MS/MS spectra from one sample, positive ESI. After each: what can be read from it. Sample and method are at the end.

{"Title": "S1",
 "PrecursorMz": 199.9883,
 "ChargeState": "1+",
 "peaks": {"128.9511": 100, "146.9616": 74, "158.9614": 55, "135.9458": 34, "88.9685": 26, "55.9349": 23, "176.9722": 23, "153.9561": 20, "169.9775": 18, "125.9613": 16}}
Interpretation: Reads as inorganic or metal-containing ion. Elutes at 9.0 min.

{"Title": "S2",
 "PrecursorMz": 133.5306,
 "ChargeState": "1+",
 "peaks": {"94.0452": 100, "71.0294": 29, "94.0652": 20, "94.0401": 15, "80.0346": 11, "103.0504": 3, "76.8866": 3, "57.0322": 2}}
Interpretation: Unassigned. Elutes at 6.0 min.

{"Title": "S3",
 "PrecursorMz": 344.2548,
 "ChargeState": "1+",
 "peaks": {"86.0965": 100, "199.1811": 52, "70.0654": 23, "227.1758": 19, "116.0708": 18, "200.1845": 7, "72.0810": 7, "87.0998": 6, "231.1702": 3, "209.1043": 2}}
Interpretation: Tentatively Leu-Ile-Val, CCC(C)C(NC(=O)C(N)CC(C)C)C(=O)NC(C(=O)O)C(C)C or a related isomer (C17H33N3O4, [M+H]+). Elutes at 3.9 min.
Ranked candidates for C17H33N3O4 [M+H]+: Leu-Leu-Val, CC(C)CC(N)C(=O)NC(CC(C)C)C(=O)NC(C(=O)O)C(C)C 0.05; Ile-Leu-Val, CCC(C)C(N)C(=O)NC(CC(C)C)C(=O)NC(C(=O)O)C(C)C 0.03; Leu-Ile-Val, CCC(C)C(NC(=O)C(N)CC(C)C)C(=O)NC(C(=O)O)C(C)C 0.03; other 0.89
Annotated peaks: 70.0654 C4H8N+; 72.0810 C4H10N+; 86.0965 C5H12N+; 116.0708 C5H10NO2+; 199.1811 C11H23N2O+ loss of C6H11NO3; 227.1758 C12H23N2O2+ loss of C5H11NO2

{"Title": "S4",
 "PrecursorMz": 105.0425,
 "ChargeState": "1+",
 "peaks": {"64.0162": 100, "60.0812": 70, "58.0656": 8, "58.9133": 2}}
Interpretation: No confident match or formula. Elutes at 6.4 min.

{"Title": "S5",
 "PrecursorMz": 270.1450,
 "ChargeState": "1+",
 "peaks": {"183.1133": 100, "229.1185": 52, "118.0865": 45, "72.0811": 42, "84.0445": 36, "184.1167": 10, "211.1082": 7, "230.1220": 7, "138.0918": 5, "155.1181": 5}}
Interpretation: Tentative composition C12H20N3O4+. Elutes at 2.2 min.
Annotated peaks: 72.0811 C4H10N+ loss of C8H10N2O4; 84.0445 C4H6NO+ loss of C8H14N2O3; 118.0865 C5H12NO2+ loss of C7H8N2O2; 138.0918 C8H12NO+ loss of C4H8N2O3; 155.1181 C8H15N2O+ loss of C4H5NO3; 183.1133 C9H15N2O2+ loss of C3H5NO2; 211.1082 C10H15N2O3+ loss of C2H5NO; 229.1185 C10H17N2O4+ loss of C2H3N

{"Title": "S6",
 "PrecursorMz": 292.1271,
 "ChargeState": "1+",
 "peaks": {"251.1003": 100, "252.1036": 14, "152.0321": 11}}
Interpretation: Tentative composition C12H19N3NaO4+. Elutes at 2.2 min.
Annotated peaks: 152.0321 C5H7NNaO3+ loss of C7H12N2O; 251.1003 C10H16N2NaO4+ loss of C2H3N

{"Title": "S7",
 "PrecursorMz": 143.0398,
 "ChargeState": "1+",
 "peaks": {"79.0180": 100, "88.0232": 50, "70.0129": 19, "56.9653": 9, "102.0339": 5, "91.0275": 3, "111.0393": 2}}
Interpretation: No confident match or formula. Elutes at 8.6 min.

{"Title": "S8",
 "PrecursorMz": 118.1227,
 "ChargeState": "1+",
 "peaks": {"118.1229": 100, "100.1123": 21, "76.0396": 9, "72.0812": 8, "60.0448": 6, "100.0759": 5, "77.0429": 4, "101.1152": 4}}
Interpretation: [M+H]+ of C6H15NO; best candidate, uncertain: N,N-Diethylethanolamine, CCN(CC)CCO. Class: Organonitrogen compounds. Elutes at 6.9 min.
Ranked candidates for C6H15NO [M+H]+: N,N-Diethylethanolamine, CCN(CC)CCO 0.66; 3-(propylamino)propan-1-ol, CCCNCCCO 0.06; other 0.28
Annotated peaks: 60.0448 C2H6NO+ loss of C4H10; 72.0812 C4H10N+ loss of C2H6O; 100.1123 C6H14N+ loss of H2O; 118.1229 C6H16NO+ (precursor)

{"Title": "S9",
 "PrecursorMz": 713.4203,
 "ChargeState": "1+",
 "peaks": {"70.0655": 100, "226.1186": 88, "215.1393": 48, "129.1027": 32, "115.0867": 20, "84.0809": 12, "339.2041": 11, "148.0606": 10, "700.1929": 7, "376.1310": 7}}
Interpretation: Likely formula C32H56N8O10 ([M+H]+, ion C32H57N8O10+). Elutes at 3.1 min.
Annotated peaks: 70.0655 C4H8N+; 84.0809 C5H10N+; 115.0867 C5H11N2O+; 129.1027 C6H13N2O+; 148.0606 C5H10NO4+; 215.1393 C10H19N2O3+; 226.1186 C10H16N3O3+

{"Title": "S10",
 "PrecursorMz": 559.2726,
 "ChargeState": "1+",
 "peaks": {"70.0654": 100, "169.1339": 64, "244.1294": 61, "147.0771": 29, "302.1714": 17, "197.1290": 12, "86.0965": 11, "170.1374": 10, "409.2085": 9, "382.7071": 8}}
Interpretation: Likely formula C23H38N6O10 ([M+H]+, ion C23H39N6O10+). Class: Polypeptides. This scan alone may not settle the call. Elutes at 2.7 min.
Annotated peaks: 70.0654 C4H8N+; 86.0965 C5H12N+; 147.0771 C5H11N2O3+; 169.1339 C9H17N2O+; 197.1290 C10H17N2O2+; 244.1294 C10H18N3O4+; 302.1714 C13H24N3O5+

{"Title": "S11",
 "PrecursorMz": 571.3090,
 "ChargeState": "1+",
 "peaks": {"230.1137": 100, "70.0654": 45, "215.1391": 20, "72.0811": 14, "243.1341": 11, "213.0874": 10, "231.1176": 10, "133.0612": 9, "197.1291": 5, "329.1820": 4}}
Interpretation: By mass alone: 72.0811 C4H10N+, 70.0654 C4H8N+. Elutes at 3.0 min.

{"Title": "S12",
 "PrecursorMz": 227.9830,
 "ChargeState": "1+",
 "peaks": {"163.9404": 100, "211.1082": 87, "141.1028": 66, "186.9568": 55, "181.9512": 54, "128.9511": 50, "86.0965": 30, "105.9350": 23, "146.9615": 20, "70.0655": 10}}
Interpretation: Reads as inorganic or metal-containing ion. Elutes at 2.6 min.

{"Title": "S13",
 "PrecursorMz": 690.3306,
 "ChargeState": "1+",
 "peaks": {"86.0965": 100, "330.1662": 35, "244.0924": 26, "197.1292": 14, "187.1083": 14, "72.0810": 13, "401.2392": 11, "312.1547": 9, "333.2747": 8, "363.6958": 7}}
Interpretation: Likely formula C28H47N7O13 ([M+H]+, ion C28H48N7O13+). This scan alone may not settle the call. Elutes at 2.4 min.
Annotated peaks: 72.0810 C4H10N+; 86.0965 C5H12N+; 187.1083 C8H15N2O3+; 197.1292 C10H17N2O2+; 244.0924 C9H14N3O5+; 330.1662 C14H24N3O6+; 333.2747 C17H37N2O4+

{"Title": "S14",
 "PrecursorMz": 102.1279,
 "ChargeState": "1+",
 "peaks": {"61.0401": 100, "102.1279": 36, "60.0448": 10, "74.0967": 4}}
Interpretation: The ion is C6H16N+. Some main peaks are unassigned, so the spectrum may be mixed. Elutes at 6.3 min.

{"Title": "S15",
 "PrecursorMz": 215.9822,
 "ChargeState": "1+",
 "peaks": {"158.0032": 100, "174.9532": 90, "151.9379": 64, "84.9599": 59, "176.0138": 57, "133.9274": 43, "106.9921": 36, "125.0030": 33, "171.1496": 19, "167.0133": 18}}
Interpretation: No annotation. Elutes at 7.4 min.

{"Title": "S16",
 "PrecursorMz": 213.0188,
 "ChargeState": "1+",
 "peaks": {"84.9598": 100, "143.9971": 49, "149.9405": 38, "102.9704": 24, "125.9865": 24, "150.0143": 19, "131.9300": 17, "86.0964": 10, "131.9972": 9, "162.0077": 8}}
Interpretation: Reads as inorganic or metal-containing ion. Elutes at 2.5 min.

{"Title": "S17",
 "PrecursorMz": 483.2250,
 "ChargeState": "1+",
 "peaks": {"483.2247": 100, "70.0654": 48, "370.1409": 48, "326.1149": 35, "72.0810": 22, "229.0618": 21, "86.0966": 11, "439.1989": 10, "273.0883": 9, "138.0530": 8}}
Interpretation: Likely formula C20H36N4O6S ([M+Na]+, ion C20H36N4NaO6S+). Class: Carboxylic acids and derivatives. This ion alone may not settle the call. Elutes at 3.8 min.
Annotated peaks: 70.0654 C4H8N+; 72.0810 C4H10N+; 86.0966 C5H12N+; 138.0530 C5H9NNaO2+; 326.1149 C12H21N3NaO4S+ loss of C8H15NO2; 370.1409 C14H25N3NaO5S+ loss of C6H11NO; 439.1989 C18H32N4NaO5S+ loss of C2H4O; 483.2247 C20H36N4NaO6S+ (precursor)

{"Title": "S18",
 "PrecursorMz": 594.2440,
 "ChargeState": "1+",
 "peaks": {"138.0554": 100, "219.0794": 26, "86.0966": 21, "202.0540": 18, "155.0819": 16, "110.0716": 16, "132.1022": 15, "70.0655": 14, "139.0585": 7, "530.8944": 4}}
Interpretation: Tentative composition C23H40N5O11S+. Elutes at 2.7 min.
Annotated peaks: 70.0655 C4H8N+; 86.0966 C5H12N+; 110.0716 C5H8N3+; 132.1022 C6H14NO2+; 138.0554 C7H8NO2+; 155.0819 C7H11N2O2+; 202.0540 C8H12NO3S+

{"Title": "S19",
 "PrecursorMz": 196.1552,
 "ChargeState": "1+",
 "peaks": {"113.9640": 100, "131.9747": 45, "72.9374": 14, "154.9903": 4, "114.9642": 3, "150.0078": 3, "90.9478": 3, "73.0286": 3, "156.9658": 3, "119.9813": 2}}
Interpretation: Reads as inorganic or metal-containing ion. Elutes at 2.1 min.

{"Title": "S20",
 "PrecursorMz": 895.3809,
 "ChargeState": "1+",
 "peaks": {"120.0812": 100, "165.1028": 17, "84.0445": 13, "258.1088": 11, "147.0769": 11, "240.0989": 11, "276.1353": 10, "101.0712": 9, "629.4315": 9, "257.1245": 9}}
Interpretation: Likely formula C20H28N4O7 ([2M+Na]+, ion C40H56N8NaO14+). This ion alone may not settle the call. Elutes at 1.8 min.
Annotated peaks: 84.0445 C4H6NO+; 101.0712 C4H9N2O+; 120.0812 C8H10N+; 147.0769 C5H11N2O3+; 165.1028 C9H13N2O+

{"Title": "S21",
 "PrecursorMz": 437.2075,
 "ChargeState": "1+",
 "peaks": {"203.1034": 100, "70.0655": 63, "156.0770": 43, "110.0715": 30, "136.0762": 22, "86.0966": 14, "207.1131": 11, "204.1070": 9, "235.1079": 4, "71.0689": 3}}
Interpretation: By mass alone: 156.0770 C6H10N3O2+, 136.0762 C8H10NO+, 110.0715 C5H8N3+, 86.0966 C5H12N+, 70.0655 C4H8N+. Formula candidates: C17H33N4O7S+ (score 0.27, explains 91%). Elutes at 1.5 min.

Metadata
Species: Staphylococcus aureus
Mass spectrometer: Q Exactive
Preparation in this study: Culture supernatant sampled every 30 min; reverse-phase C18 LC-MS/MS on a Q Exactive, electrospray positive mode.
Sample metadata: medium: cation-adjusted Mueller-Hinton broth; strain: USA300; method: C18 reverse phase, positive ESI, Q Exactive; time: 30 min; material: culture supernatant
Title: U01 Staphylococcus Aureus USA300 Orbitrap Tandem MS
Tags: RPMI, CA-MHB, Exometabolomics
